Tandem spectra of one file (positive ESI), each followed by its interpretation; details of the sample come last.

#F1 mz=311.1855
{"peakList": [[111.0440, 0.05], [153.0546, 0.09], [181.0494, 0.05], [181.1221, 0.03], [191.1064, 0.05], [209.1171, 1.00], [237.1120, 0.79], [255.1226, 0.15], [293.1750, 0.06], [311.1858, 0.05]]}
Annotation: Ion C17H27O5+, likely [M+H]+ of C17H26O5; structure open. Estimated probability 0.83. Retention time: 9.3 min.
Peak formulas, by exact mass: 311.1858 = C17H27O5+ (precursor) | 293.1750 = C17H25O4+ (loss of H2O) | 255.1226 = C13H19O5+ (loss of C4H8) | 237.1120 = C13H17O4+ (loss of C4H10O) | 209.1171 = C12H17O3+ | 191.1064 = C12H15O2+ | 181.0494 = C9H9O4+ | 153.0546 = C8H9O3+ | 111.0440 = C6H7O2+

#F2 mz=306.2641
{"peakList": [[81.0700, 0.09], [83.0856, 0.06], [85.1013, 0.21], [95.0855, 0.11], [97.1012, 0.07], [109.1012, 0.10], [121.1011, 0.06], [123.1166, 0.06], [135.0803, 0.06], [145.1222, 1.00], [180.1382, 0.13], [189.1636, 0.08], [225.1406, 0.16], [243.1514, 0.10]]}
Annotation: Best ion formula, uncertain: C16H36NO4+. A better scan would help confirm this. Estimated probability 0.74. Retention time: 9.4 min.
Peak formulas, by exact mass: 189.1636 = C14H21+ | 145.1222 = C8H17O2+ | 135.0803 = C9H11O+ | 123.1166 = C9H15+ | 109.1012 = C8H13+ | 97.1012 = C7H13+ | 95.0855 = C7H11+ | 85.1013 = C6H13+ | 83.0856 = C6H11+ | 81.0700 = C6H9+

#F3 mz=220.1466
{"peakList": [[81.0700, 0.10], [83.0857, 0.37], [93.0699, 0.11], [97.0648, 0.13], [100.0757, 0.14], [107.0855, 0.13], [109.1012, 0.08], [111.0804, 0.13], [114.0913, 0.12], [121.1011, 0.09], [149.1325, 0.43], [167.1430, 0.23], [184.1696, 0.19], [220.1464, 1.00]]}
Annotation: Best ion formula, uncertain: C11H23ClNO+. Estimated probability 0.78. Retention time: 9.4 min.
Peak formulas, by exact mass: 220.1464 = C11H23ClNO+ (precursor) | 184.1696 = C11H22NO+ (loss of HCl) | 114.0913 = C6H12NO+ | 111.0804 = C7H11O+ | 109.1012 = C8H13+ | 107.0855 = C8H11+ | 100.0757 = C5H10NO+ | 97.0648 = C6H9O+ | 93.0699 = C7H9+ | 83.0857 = C6H11+ | 81.0700 = C6H9+

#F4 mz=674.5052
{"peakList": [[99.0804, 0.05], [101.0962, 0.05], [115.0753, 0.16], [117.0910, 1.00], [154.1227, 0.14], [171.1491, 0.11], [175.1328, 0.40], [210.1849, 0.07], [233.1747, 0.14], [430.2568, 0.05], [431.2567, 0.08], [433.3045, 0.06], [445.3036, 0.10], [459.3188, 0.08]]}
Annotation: [M+NH4]+ of C33H68O12; best candidate, uncertain: PPG (11), CC(O)COC(C)COC(C)COC(C)COC(C)COC(C)COC(C)COC(C)COC(C)COC(C)COC(C)CO. Class: Organooxygen compounds. Estimated probability 0.67. Retention time: 9.6 min.
Peak formulas, by exact mass: 233.1747 = C12H25O4+ | 210.1849 = C13H24NO+ | 175.1328 = C9H19O3+ | 154.1227 = C9H16NO+ | 117.0910 = C6H13O2+ | 115.0753 = C6H11O2+ | 101.0962 = C6H13O+ | 99.0804 = C6H11O+
Ranked candidates for C33H68O12 [M+NH4]+: PPG (11), CC(O)COC(C)COC(C)COC(C)COC(C)COC(C)COC(C)COC(C)COC(C)COC(C)COC(C)CO (0.67) | other (0.33)

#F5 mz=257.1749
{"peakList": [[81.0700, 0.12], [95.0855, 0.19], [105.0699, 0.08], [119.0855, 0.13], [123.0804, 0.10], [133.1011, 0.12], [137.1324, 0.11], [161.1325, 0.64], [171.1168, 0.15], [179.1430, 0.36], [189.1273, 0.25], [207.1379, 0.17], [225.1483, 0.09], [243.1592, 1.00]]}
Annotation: A weak lead: FA 13:2;O2 methyl ester, C14H24O4, [M+H]+. Estimated probability 0.56. Retention time: 9.6 min.
Peak formulas, by exact mass: 243.1592 = C13H23O4+ (loss of CH2) | 225.1483 = C13H21O3+ (loss of CH4O) | 207.1379 = C13H19O2+ (loss of CH6O2) | 189.1273 = C13H17O+ (loss of CH8O3) | 179.1430 = C12H19O+ (loss of C2H6O3) | 171.1168 = C13H15+ (loss of CH10O4) | 161.1325 = C12H17+ (loss of C2H8O4) | 137.1324 = C10H17+ | 133.1011 = C10H13+ | 123.0804 = C8H11O+ | 119.0855 = C9H11+ | 105.0699 = C8H9+ | 95.0855 = C7H11+ | 81.0700 = C6H9+

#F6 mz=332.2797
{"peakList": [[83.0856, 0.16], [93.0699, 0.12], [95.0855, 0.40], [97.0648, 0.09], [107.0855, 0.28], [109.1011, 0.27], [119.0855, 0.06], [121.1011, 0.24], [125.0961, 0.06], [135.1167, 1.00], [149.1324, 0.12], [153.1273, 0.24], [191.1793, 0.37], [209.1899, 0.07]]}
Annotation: Ion C18H38NO4+, likely [M+NH4]+ of C18H34O4; structure open. Estimated probability 0.89. Retention time: 9.6 min.
Peak formulas, by exact mass: 153.1273 = C10H17O+ | 149.1324 = C11H17+ | 135.1167 = C10H15+ | 125.0961 = C8H13O+ | 119.0855 = C9H11+ | 109.1011 = C8H13+ | 107.0855 = C8H11+ | 97.0648 = C6H9O+ | 95.0855 = C7H11+ | 93.0699 = C7H9+ | 83.0856 = C6H11+
Ranked candidates for C18H34O4 [M+NH4]+: CC(C)CC(C)(C#CC(C)(CC(C)C)OCCO)OCCO (0.29) | other (0.71)

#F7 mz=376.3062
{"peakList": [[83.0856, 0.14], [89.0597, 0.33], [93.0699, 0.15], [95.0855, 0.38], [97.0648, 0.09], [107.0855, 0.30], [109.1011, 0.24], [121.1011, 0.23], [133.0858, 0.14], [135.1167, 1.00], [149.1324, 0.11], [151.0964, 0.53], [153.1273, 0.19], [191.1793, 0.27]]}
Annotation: Ion C20H42NO5+, likely [M+NH4]+ of C20H38O5; structure open. Estimated probability 0.89. Retention time: 9.7 min.
Peak formulas, by exact mass: 191.1793 = C14H23+ | 153.1273 = C10H17O+ | 151.0964 = C6H15O4+ | 149.1324 = C11H17+ | 135.1167 = C10H15+ | 109.1011 = C8H13+ | 107.0855 = C8H11+ | 97.0648 = C6H9O+ | 95.0855 = C7H11+ | 93.0699 = C7H9+ | 83.0856 = C6H11+

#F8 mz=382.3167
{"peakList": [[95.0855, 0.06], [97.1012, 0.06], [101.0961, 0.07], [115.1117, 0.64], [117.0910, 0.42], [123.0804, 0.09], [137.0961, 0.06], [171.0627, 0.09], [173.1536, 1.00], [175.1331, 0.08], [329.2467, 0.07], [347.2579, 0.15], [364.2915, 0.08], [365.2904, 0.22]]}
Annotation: Neutral losses: NH3 to 365.2904. Small ions: 173.1536 C10H21O2+, 137.0961 C9H13O+, 123.0804 C8H11O+, 117.0910 C6H13O2+, 115.1117 C7H15O+, 101.0961 C6H13O+, 97.1012 C7H13+, 95.0855 C7H11+. No confident formula. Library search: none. Retention time: 9.7 min.

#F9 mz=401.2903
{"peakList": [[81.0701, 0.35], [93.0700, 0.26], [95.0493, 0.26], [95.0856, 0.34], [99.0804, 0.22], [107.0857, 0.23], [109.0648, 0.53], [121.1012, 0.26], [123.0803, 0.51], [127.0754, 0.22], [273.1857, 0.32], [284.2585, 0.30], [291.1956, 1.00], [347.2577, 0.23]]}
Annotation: Neutral losses: 3 H2O to 347.2577. Small ions: 127.0754 C7H11O2+, 123.0803 C8H11O+, 109.0648 C7H9O+, 107.0857 C8H11+, 99.0804 C6H11O+, 95.0856 C7H11+, 95.0493 C6H7O+, 93.0700 C7H9+, 81.0701 C6H9+. Tentative formulas, best first: C22H41O6+ (score 0.22, explains 72%). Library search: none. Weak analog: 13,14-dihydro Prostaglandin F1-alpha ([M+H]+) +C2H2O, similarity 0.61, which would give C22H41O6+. Retention time: 9.8 min.

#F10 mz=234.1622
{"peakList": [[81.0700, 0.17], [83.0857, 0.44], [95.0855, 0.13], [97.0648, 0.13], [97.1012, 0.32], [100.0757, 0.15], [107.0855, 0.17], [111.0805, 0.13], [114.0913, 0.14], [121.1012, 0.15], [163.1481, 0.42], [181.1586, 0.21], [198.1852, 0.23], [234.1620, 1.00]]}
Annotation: [M+H]+ of C12H24ClNO; a weak lead is 12-chlorododecanamide, NC(=O)CCCCCCCCCCCCl or something close to it. Estimated probability 0.68. Retention time: 9.8 min.
Peak formulas, by exact mass: 234.1620 = C12H25ClNO+ (precursor) | 198.1852 = C12H24NO+ (loss of HCl) | 114.0913 = C6H12NO+ | 111.0805 = C7H11O+ | 107.0855 = C8H11+ | 100.0757 = C5H10NO+ | 97.1012 = C7H13+ | 97.0648 = C6H9O+ | 95.0855 = C7H11+ | 83.0857 = C6H11+ | 81.0700 = C6H9+
Ranked candidates for C12H24ClNO [M+H]+: 12-chlorododecanamide, NC(=O)CCCCCCCCCCCCl (0.68) | other (0.32)

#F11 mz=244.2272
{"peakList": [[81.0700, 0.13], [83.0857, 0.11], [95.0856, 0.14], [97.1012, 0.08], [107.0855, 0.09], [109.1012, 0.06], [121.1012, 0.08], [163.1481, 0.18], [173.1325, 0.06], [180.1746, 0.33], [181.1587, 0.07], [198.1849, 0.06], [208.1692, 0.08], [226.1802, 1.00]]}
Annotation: Ion C14H30NO2+, likely [M+H]+ of C14H29NO2; structure open. Retention time: 9.8 min.

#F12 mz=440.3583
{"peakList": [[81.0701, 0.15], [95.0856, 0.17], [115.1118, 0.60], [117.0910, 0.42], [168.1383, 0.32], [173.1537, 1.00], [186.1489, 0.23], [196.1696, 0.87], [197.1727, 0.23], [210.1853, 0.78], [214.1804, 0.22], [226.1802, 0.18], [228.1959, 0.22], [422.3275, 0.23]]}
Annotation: Ion formula C22H50NO7+; adduct and structure open. Class: Organooxygen compounds. A better scan would help confirm this. Estimated probability 0.96. Retention time: 10.1 min.
Peak formulas, by exact mass: 228.1959 = C13H26NO2+ | 226.1802 = C13H24NO2+ | 214.1804 = C12H24NO2+ | 210.1853 = C13H24NO+ | 196.1696 = C12H22NO+ | 186.1489 = C10H20NO2+ | 173.1537 = C10H21O2+ | 168.1383 = C10H18NO+ | 117.0910 = C6H13O2+ | 115.1118 = C7H15O+ | 95.0856 = C7H11+ | 81.0701 = C6H9+

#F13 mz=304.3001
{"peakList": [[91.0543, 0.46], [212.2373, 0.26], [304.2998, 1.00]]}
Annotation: [M]+ of C21H38N: Benzododecinium, CCCCCCCCCCCC[N+](C)(C)Cc1ccccc1, or an isomer much like it. Class: Benzene and substituted derivatives. Estimated probability 0.97. Retention time: 10.1 min.
Peak formulas, by exact mass: 304.2998 = C21H38N+ (precursor) | 212.2373 = C14H30N+ (loss of C7H8) | 91.0543 = C7H7+
Ranked candidates for C21H38N [M]+: Benzododecinium, CCCCCCCCCCCC[N+](C)(C)Cc1ccccc1 (0.97) | other (0.03)

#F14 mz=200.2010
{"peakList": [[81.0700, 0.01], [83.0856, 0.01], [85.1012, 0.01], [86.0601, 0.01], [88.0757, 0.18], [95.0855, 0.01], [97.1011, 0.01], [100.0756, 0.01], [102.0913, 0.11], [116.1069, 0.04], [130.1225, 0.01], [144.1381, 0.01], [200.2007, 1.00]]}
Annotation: Likely Dodecanamide, CCCCCCCCCCCC(N)=O or a close isomer (C12H25NO, [M+H]+). Class: Fatty Acyls. Estimated probability 0.82. Retention time: 10.1 min.
Peak formulas, by exact mass: 200.2007 = C12H26NO+ (precursor) | 130.1225 = C7H16NO+ (loss of C5H10) | 116.1069 = C6H14NO+ (loss of C6H12) | 102.0913 = C5H12NO+ (loss of C7H14) | 100.0756 = C5H10NO+ | 95.0855 = C7H11+ | 88.0757 = C4H10NO+ | 83.0856 = C6H11+
Ranked candidates for C12H25NO [M+H]+: Dodecanamide, CCCCCCCCCCCC(N)=O (0.82) | other (0.18)

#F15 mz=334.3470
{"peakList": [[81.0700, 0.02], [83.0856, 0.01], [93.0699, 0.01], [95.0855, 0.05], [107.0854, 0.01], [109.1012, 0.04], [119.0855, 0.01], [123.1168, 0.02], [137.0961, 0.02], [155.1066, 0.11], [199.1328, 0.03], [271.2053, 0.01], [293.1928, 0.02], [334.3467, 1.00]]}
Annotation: Ion formula C23H44N+; adduct and structure open. A better scan would help confirm this. Retention time: 10.3 min.

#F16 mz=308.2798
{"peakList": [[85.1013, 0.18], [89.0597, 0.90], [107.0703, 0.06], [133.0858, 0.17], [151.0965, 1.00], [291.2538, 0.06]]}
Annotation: [M+NH4]+ of C16H34O4; a weak lead is 2-[2-(2-decoxyethoxy)ethoxy]ethanol, CCCCCCCCCCOCCOCCOCCO or something close to it. Class: Organooxygen compounds. Estimated probability 0.56. Retention time: 10.4 min.
Peak formulas, by exact mass: 291.2538 = C16H35O4+ (loss of NH3) | 151.0965 = C6H15O4+ | 107.0703 = C4H11O3+ | 85.1013 = C6H13+
Ranked candidates for C16H34O4 [M+NH4]+: 2-[2-(2-decoxyethoxy)ethoxy]ethanol, CCCCCCCCCCOCCOCCOCCO (0.56) | 2-[2-[2-(8-methylnonoxy)ethoxy]ethoxy]ethanol, CC(C)CCCCCCCOCCOCCOCCO (0.11) | other (0.33)

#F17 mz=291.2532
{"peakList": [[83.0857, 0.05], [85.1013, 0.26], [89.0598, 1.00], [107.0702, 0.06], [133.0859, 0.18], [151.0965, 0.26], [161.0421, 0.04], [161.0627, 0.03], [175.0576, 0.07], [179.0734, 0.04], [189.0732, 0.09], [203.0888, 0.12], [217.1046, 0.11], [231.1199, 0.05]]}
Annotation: [M+H]+ of C16H34O4; a weak lead is 2-[2-(2-decoxyethoxy)ethoxy]ethanol, CCCCCCCCCCOCCOCCOCCO or something close to it. Class: Organooxygen compounds. Estimated probability 0.55. Retention time: 10.4 min.
Peak formulas, by exact mass: 151.0965 = C6H15O4+ | 107.0702 = C4H11O3+ | 85.1013 = C6H13+ | 83.0857 = C6H11+
Ranked candidates for C16H34O4 [M+H]+: 2-[2-(2-decoxyethoxy)ethoxy]ethanol, CCCCCCCCCCOCCOCCOCCO (0.55) | 2-[2-[2-(8-methylnonoxy)ethoxy]ethoxy]ethanol, CC(C)CCCCCCCOCCOCCOCCO (0.07) | 2-[2-[2-(3-methylnonoxy)ethoxy]ethoxy]ethanol, CCCCCCC(C)CCOCCOCCOCCO (0.03) | 2-[2-[2-(7-methylnonoxy)ethoxy]ethoxy]ethanol, CCC(C)CCCCCCOCCOCCOCCO (0.03) | other (0.32)

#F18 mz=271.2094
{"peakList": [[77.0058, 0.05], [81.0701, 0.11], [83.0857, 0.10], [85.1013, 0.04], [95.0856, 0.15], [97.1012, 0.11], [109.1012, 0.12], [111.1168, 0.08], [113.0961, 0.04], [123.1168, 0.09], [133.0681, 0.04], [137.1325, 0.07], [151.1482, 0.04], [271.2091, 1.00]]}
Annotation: Ion C16H31OS+, likely [M+H]+ of C16H30OS; structure open. Estimated probability 0.87. Retention time: 10.4 min.
Peak formulas, by exact mass: 271.2091 = C16H31OS+ (precursor) | 151.1482 = C11H19+ | 137.1325 = C10H17+ | 133.0681 = C6H13OS+ | 123.1168 = C9H15+ | 113.0961 = C7H13O+ | 111.1168 = C8H15+ | 109.1012 = C8H13+ | 97.1012 = C7H13+ | 95.0856 = C7H11+ | 85.1013 = C6H13+ | 83.0857 = C6H11+ | 81.0701 = C6H9+ | 77.0058 = C2H5OS+

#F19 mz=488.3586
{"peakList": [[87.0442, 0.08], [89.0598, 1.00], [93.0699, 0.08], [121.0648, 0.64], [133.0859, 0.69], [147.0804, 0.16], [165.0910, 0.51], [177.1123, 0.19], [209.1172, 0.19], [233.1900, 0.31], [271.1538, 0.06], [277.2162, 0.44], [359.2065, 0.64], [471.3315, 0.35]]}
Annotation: [M+NH4]+ of C26H46O7, probably CC(C)(C)CC(C)(C)c1ccc(OCCOCCOCCOCCOCCOCCO)cc1. Class: Benzene and substituted derivatives. Estimated probability 0.78. Retention time: 10.4 min.
Peak formulas, by exact mass: 471.3315 = C26H47O7+ (loss of NH3) | 359.2065 = C18H31O7+ (piece *c1ccc(OCCOCCOCCOCCOCCOCCO)cc1) | 271.1538 = C14H23O5+ | 233.1900 = C16H25O+ (piece *CCOc1ccc(C(C)(C)CC(C)(C)C)cc1) | 209.1172 = C12H17O3+ | 165.0910 = C10H13O2+ | 147.0804 = C10H11O+ | 121.0648 = C8H9O+ | 93.0699 = C7H9+ | 87.0442 = C4H7O2+
Ranked candidates for C26H46O7 [M+NH4]+: CC(C)(C)CC(C)(C)c1ccc(OCCOCCOCCOCCOCCOCCO)cc1 (0.78) | other (0.22)

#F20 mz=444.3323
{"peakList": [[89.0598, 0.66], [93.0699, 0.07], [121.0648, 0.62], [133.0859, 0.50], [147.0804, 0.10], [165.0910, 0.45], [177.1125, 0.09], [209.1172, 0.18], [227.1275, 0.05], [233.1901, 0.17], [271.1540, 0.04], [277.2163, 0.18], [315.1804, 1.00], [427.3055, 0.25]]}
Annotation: [M+NH4]+ of C24H42O6, probably CC(C)(C)CC(C)(C)c1ccc(OCCOCCOCCOCCOCCO)cc1. Class: Benzene and substituted derivatives. Estimated probability 0.76. Retention time: 10.4 min.
Peak formulas, by exact mass: 427.3055 = C24H43O6+ (loss of NH3) | 315.1804 = C16H27O6+ (piece *c1ccc(OCCOCCOCCOCCOCCO)cc1) | 233.1901 = C16H25O+ (piece *CCOc1ccc(C(C)(C)CC(C)(C)C)cc1) | 227.1275 = C12H19O4+ | 209.1172 = C12H17O3+ | 165.0910 = C10H13O2+ | 147.0804 = C10H11O+ | 121.0648 = C8H9O+ | 93.0699 = C7H9+
Ranked candidates for C24H42O6 [M+NH4]+: CC(C)(C)CC(C)(C)c1ccc(OCCOCCOCCOCCOCCO)cc1 (0.76) | other (0.24)

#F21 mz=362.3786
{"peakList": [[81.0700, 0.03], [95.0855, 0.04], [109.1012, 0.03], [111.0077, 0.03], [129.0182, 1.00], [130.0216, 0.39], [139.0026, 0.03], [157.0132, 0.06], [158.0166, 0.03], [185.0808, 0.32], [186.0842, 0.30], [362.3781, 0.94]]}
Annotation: Small ions: 157.0132 C6H5O5+, 129.0182 C5H5O4+. No confident formula. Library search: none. Retention time: 10.5 min.

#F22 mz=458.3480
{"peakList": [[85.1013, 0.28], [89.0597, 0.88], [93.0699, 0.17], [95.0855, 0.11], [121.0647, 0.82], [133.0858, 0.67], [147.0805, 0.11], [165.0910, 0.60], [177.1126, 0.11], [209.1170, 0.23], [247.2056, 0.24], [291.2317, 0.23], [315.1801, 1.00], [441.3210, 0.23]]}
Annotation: [M+NH4]+ of C25H44O6; a weak lead is CCCCCCCCCc1ccc(OCCOCCOCCOCCOCCO)cc1 or something close to it. Class: Benzene and substituted derivatives. Estimated probability 0.51. Retention time: 10.7 min.
Peak formulas, by exact mass: 441.3210 = C25H45O6+ (loss of NH3) | 315.1801 = C16H27O6+ | 247.2056 = C17H27O+ | 209.1170 = C12H17O3+ | 165.0910 = C10H13O2+ | 147.0805 = C10H11O+ | 121.0647 = C8H9O+ | 95.0855 = C7H11+ | 93.0699 = C7H9+ | 85.1013 = C6H13+
Ranked candidates for C25H44O6 [M+NH4]+: CCCCCCC(C)(C)c1ccc(OCCOCCOCCOCCOCCO)cc1 (0.28) | CCCCCCCCCc1ccc(OCCOCCOCCOCCOCCO)cc1 (0.14) | other (0.58)

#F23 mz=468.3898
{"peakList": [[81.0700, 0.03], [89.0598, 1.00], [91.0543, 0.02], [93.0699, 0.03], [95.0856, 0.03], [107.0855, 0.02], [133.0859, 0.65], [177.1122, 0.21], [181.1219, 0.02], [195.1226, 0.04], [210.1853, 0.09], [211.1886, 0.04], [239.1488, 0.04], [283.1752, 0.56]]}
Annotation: Ion C24H54NO7+, likely [M+NH4]+ of C24H50O7; structure open. Class: Organooxygen compounds. Estimated probability 0.83. Retention time: 10.8 min.
Peak formulas, by exact mass: 283.1752 = C12H27O7+ | 239.1488 = C10H23O6+ | 210.1853 = C13H24NO+ | 195.1226 = C8H19O5+
Ranked candidates for C24H50O7 [M+NH4]+: Hexaethylene glycol monododecyl ether, CCCCCCCCCCCCOCCOCCOCCOCCOCCOCCO (0.33) | CCCCCCCCCCC(C)OCCOCCOCCOCCOCCOCCO (in silico) (0.05) | other (0.62)

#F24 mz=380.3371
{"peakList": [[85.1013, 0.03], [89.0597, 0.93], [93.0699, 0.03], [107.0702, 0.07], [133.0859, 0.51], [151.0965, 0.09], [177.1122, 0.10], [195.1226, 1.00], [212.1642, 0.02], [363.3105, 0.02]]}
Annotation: Small ions: 151.0965 C6H15O4+, 133.0859 C6H13O3+, 107.0702 C4H11O3+, 89.0597 C4H9O2+. Commonly read as 133.0859 (polyethylene glycol unit), 89.0597 (polyethylene glycol unit), though other structures fit. No confident formula. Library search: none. Retention time: 10.9 min.

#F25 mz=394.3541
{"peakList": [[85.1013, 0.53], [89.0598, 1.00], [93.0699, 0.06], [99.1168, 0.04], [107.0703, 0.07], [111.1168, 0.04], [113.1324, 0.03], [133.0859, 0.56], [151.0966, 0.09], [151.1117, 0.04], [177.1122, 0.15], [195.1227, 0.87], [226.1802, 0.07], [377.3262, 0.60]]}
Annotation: Neutral losses: NH3 to 377.3262. Small ions: 151.0966 C6H15O4+, 133.0859 C6H13O3+, 107.0703 C4H11O3+, 93.0699 C7H9+, 89.0598 C4H9O2+, 85.1013 C6H13+. Commonly read as 133.0859 (polyethylene glycol unit), 89.0598 (polyethylene glycol unit), though other structures fit. No confident formula. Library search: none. Retention time: 10.9 min.

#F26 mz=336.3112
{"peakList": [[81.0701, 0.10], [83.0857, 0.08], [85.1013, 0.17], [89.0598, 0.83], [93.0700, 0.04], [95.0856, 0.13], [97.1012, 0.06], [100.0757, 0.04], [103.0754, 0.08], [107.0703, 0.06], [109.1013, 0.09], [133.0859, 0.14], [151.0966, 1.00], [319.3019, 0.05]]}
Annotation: [M+NH4]+ of C18H38O4; a weak lead is Triethylene Glycol Monododecyl Ether, CCCCCCCCCCCCOCCOCCOCCO or something close to it. Class: Organooxygen compounds. Estimated probability 0.68. Retention time: 10.9 min.
Peak formulas, by exact mass: 151.0966 = C6H15O4+ | 109.1013 = C8H13+ | 107.0703 = C4H11O3+ | 103.0754 = C5H11O2+ | 97.1012 = C7H13+ | 95.0856 = C7H11+ | 93.0700 = C7H9+ | 85.1013 = C6H13+ | 83.0857 = C6H11+ | 81.0701 = C6H9+
Ranked candidates for C18H38O4 [M+NH4]+: Triethylene Glycol Monododecyl Ether, CCCCCCCCCCCCOCCOCCOCCO (0.68) | 2-[2-[2-(10-methylundecoxy)ethoxy]ethoxy]ethanol, CC(C)CCCCCCCCCOCCOCCOCCO (0.06) | 2-[2-[2-(3-methylundecoxy)ethoxy]ethoxy]ethanol, CCCCCCCCC(C)CCOCCOCCOCCO (0.05) | 2-[2-[2-(9-methylundecoxy)ethoxy]ethoxy]ethanol, CCC(C)CCCCCCCCOCCOCCOCCO (0.04) | 2-[2-[2-(5-methylundecoxy)ethoxy]ethoxy]ethanol, CCCCCCC(C)CCCCOCCOCCOCCO (0.03) | other (0.14)

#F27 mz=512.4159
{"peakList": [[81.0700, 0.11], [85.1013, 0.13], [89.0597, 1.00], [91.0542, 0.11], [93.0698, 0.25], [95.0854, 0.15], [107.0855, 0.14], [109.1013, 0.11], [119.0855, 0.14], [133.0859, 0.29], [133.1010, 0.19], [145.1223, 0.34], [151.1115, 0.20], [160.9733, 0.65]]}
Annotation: Best ion formula, uncertain: C26H58NO8+. Estimated probability 0.57. Retention time: 10.9 min.
Peak formulas, by exact mass: 151.1115 = C10H15O+ | 145.1223 = C8H17O2+ | 133.1010 = C10H13+ | 133.0859 = C6H13O3+ | 119.0855 = C9H11+ | 109.1013 = C8H13+ | 107.0855 = C8H11+ | 95.0854 = C7H11+ | 93.0698 = C7H9+ | 91.0542 = C7H7+ | 89.0597 = C4H9O2+ | 85.1013 = C6H13+ | 81.0700 = C6H9+
Ranked candidates for C26H54O8 [M+NH4]+: Dodecylheptaglycol, CCCCCCCCCCCCOCCOCCOCCOCCOCCOCCOCCO (0.19) | other (0.81)

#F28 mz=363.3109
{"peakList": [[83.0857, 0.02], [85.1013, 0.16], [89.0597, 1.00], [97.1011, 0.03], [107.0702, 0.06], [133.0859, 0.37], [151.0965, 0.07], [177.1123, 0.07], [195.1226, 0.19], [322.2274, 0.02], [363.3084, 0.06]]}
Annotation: [M+H]+ of C20H42O5; a weak lead is 3,6,9,12-Tetraoxatetracosan-1-ol, CCCCCCCCCCCCOCCOCCOCCOCCO or something close to it. Class: Organooxygen compounds. Estimated probability 0.58. Retention time: 10.9 min.
Peak formulas, by exact mass: 363.3084 = C20H43O5+ (precursor) | 195.1226 = C8H19O5+ | 151.0965 = C6H15O4+ | 107.0702 = C4H11O3+ | 85.1013 = C6H13+
Ranked candidates for C20H42O5 [M+H]+: 3,6,9,12-Tetraoxatetracosan-1-ol, CCCCCCCCCCCCOCCOCCOCCOCCO (0.30) | 2-[2-[2-[2-(3-methylundecoxy)ethoxy]ethoxy]ethoxy]ethanol, CCCCCCCCC(C)CCOCCOCCOCCOCCO (0.03) | other (0.67)

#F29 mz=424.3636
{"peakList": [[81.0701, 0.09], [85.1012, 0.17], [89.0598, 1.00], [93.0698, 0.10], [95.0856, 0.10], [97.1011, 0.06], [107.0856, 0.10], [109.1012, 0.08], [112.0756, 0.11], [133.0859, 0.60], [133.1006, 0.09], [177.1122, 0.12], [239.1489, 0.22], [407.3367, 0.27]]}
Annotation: Likely Laureth-5, CCCCCCCCCCCCOCCOCCOCCOCCOCCO or a close isomer (C22H46O6, [M+NH4]+). Class: Organooxygen compounds. Estimated probability 0.77. Retention time: 10.9 min.
Peak formulas, by exact mass: 407.3367 = C22H47O6+ (loss of NH3) | 239.1489 = C10H23O6+ | 133.1006 = C10H13+ | 109.1012 = C8H13+ | 107.0856 = C8H11+ | 97.1011 = C7H13+ | 95.0856 = C7H11+ | 93.0698 = C7H9+ | 85.1012 = C6H13+ | 81.0701 = C6H9+
Ranked candidates for C22H46O6 [M+NH4]+: Laureth-5, CCCCCCCCCCCCOCCOCCOCCOCCOCCO (0.77) | other (0.23)

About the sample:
Source given for the study: environmental samples
MS platform: Q Exactive
Preparation in this study: DOM extracted from seawater by solid-phase extraction (PPL cartridges); analysed by LC-MS on a Q Exactive.
Setting: coral reef
Material: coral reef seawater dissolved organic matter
Extract: solid-phase extraction (PPL)
Method: Q Exactive LC-MS
Project: DOM - Curacao Coral Reef
